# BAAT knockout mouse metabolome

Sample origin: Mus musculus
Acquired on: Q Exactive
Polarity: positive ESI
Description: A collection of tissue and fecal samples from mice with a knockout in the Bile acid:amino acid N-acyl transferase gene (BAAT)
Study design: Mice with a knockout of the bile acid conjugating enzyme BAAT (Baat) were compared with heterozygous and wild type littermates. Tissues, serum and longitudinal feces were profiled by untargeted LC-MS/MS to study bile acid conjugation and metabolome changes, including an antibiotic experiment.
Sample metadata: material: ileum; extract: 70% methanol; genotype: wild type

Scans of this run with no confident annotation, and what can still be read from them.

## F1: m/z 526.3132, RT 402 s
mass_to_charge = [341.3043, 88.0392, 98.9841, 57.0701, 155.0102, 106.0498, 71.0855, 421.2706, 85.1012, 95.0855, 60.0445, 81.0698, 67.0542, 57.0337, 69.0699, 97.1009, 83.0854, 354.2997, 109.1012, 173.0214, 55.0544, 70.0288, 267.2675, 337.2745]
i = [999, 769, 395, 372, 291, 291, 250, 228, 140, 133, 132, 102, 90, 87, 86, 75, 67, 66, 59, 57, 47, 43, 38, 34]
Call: Tentatively the lipid LPS 18:0 (C24H48NO9P, [M+H]+).
Peak assignments: 55.0544: C4H7+ | 57.0337: C3H5O+ | 57.0701: C4H9+ | 60.0445: C2H6NO+ | 67.0542: C5H7+ | 69.0699: C5H9+ | 70.0288: C3H4NO+ | 71.0855: C5H11+ | 81.0698: C6H9+ | 83.0854: C6H11+ | 85.1012: C6H13+ | 88.0392: C3H6NO2+ | 95.0855: C7H11+ | 97.1009: C7H13+ | 98.9841: H4O4P+ | 106.0498: C3H8NO3+ | 109.1012: C8H13+ | 155.0102: C3H8O5P+ | 173.0214: C3H10O6P+ | 341.3043: C21H41O3+ | 354.2997: C21H40NO3+ | 421.2706: C21H42O6P+

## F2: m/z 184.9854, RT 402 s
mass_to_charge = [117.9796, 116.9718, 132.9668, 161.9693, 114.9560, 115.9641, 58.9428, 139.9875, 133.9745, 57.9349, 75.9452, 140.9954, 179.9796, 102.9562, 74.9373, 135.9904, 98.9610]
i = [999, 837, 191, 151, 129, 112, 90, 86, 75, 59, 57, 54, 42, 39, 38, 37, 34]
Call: Reads as inorganic or metal-containing ion.

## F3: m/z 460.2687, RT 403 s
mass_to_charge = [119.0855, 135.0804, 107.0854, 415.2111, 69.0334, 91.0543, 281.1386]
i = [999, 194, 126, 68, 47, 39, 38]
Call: Ion formula probably C26H38NO6+. A better scan would help confirm this.
Peak assignments: 69.0334: C4H5O+ | 107.0854: C8H11+ | 119.0855: C9H11+ | 135.0804: C9H11O+ | 415.2111: C24H31O6+ loss of C2H7N

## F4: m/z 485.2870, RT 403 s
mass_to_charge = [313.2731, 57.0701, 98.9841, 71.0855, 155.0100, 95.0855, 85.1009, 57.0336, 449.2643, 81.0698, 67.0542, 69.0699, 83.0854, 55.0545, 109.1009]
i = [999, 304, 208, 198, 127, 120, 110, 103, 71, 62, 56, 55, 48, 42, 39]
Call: Tentatively the lipid LPG 16:0 (C22H45O9P, [M+H]+).
Peak assignments: 55.0545: C4H7+ | 57.0336: C3H5O+ | 57.0701: C4H9+ | 67.0542: C5H7+ | 69.0699: C5H9+ | 71.0855: C5H11+ | 81.0698: C6H9+ | 83.0854: C6H11+ | 85.1009: C6H13+ | 95.0855: C7H11+ | 98.9841: H4O4P+ | 155.0100: C3H8O5P+ | 313.2731: C19H37O3+ | 449.2643: C22H42O7P+ loss of 2 H2O

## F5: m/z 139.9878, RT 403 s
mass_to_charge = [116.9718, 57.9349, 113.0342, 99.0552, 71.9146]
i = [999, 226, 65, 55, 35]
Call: Reads as inorganic or metal-containing ion.

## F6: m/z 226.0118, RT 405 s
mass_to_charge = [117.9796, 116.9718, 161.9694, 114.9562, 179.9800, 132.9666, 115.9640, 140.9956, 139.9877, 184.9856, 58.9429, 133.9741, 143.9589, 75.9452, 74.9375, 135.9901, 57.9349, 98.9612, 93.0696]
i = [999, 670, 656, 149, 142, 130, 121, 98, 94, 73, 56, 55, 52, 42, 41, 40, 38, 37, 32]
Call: Reads as inorganic or metal-containing ion.

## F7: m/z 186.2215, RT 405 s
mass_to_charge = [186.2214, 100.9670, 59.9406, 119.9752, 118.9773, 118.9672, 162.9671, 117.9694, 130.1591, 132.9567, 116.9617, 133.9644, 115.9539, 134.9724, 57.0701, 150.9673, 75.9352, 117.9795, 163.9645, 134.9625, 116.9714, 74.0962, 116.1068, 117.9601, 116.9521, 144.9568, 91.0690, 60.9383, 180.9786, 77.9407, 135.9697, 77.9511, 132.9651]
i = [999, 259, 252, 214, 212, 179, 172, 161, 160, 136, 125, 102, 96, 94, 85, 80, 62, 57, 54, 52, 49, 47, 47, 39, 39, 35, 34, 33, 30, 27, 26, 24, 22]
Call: Composition C12H28N+; not identified further. Much of the strong signal is not assigned to this ion.

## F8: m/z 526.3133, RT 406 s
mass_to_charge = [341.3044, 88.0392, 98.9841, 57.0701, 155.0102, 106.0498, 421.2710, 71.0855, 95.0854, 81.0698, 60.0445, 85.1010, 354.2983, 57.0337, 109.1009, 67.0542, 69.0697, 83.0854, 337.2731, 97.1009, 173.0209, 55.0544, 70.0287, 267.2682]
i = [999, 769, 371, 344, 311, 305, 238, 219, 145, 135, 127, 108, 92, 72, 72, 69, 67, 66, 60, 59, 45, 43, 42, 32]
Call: Tentatively the lipid LPS 18:0 (C24H48NO9P, [M+H]+).
Peak assignments: 55.0544: C4H7+ | 57.0337: C3H5O+ | 57.0701: C4H9+ | 60.0445: C2H6NO+ | 67.0542: C5H7+ | 69.0697: C5H9+ | 70.0287: C3H4NO+ | 71.0855: C5H11+ | 81.0698: C6H9+ | 83.0854: C6H11+ | 85.1010: C6H13+ | 88.0392: C3H6NO2+ | 95.0854: C7H11+ | 97.1009: C7H13+ | 98.9841: H4O4P+ | 106.0498: C3H8NO3+ | 109.1009: C8H13+ | 155.0102: C3H8O5P+ | 173.0209: C3H10O6P+ | 337.2731: C21H37O3+ | 341.3044: C21H41O3+ | 421.2710: C21H42O6P+

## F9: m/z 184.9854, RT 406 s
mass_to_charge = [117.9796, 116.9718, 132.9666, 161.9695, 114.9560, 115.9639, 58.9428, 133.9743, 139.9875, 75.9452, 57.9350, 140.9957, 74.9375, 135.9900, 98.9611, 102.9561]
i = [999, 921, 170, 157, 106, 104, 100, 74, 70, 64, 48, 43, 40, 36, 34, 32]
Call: Reads as inorganic or metal-containing ion.

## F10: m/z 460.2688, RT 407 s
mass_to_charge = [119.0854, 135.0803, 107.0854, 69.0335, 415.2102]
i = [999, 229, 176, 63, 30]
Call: Ion formula probably C26H38NO6+. A better scan would help confirm this.
Peak assignments: 69.0335: C4H5O+ | 107.0854: C8H11+ | 119.0854: C9H11+ | 135.0803: C9H11O+

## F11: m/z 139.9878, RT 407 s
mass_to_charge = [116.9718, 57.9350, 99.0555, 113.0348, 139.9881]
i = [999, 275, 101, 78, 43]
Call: Reads as inorganic or metal-containing ion.

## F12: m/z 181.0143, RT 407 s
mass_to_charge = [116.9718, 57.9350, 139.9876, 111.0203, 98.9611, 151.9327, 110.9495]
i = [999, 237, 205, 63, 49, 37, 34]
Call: Reads as inorganic or metal-containing ion.

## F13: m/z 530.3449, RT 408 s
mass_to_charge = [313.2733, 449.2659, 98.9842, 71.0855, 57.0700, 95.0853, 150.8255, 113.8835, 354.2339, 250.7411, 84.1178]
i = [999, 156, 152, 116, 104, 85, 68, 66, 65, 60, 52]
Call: Probably LPG 18:0, C24H49O9P, as [M+NH4]+. A better scan would help confirm this.
Peak assignments: 57.0700: C4H9+ | 71.0855: C5H11+ | 95.0853: C7H11+ | 98.9842: H4O4P+ | 313.2733: C19H37O3+ | 449.2659: C22H42O7P+ loss of C2H11NO2

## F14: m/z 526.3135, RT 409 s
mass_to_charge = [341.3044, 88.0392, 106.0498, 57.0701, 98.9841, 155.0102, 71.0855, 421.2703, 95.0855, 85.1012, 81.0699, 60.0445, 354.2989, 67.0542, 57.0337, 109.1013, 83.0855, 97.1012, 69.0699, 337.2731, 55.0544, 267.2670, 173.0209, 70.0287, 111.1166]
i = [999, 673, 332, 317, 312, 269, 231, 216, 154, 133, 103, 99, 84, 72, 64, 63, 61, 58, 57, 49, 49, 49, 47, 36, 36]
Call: Tentatively the lipid LPS 18:0 (C24H48NO9P, [M+H]+).
Peak assignments: 55.0544: C4H7+ | 57.0337: C3H5O+ | 57.0701: C4H9+ | 60.0445: C2H6NO+ | 67.0542: C5H7+ | 69.0699: C5H9+ | 71.0855: C5H11+ | 81.0699: C6H9+ | 83.0855: C6H11+ | 85.1012: C6H13+ | 88.0392: C3H6NO2+ | 95.0855: C7H11+ | 97.1012: C7H13+ | 98.9841: H4O4P+ | 106.0498: C3H8NO3+ | 109.1013: C8H13+ | 155.0102: C3H8O5P+ | 173.0209: C3H10O6P+ | 267.2670: C18H35O+ | 337.2731: C21H37O3+ | 341.3044: C21H41O3+ | 354.2989: C21H40NO3+ | 421.2703: C21H42O6P+

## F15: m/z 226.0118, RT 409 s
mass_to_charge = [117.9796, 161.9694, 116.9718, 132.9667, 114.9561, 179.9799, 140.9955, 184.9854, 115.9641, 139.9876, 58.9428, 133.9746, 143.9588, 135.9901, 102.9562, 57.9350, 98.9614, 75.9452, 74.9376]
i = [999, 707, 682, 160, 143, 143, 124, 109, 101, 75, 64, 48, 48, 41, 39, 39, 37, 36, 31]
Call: Reads as inorganic or metal-containing ion.

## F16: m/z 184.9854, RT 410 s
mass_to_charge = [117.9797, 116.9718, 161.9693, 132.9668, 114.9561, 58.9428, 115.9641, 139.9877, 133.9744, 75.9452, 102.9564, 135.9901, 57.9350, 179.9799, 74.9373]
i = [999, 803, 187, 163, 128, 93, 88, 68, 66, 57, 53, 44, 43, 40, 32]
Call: Reads as inorganic or metal-containing ion.
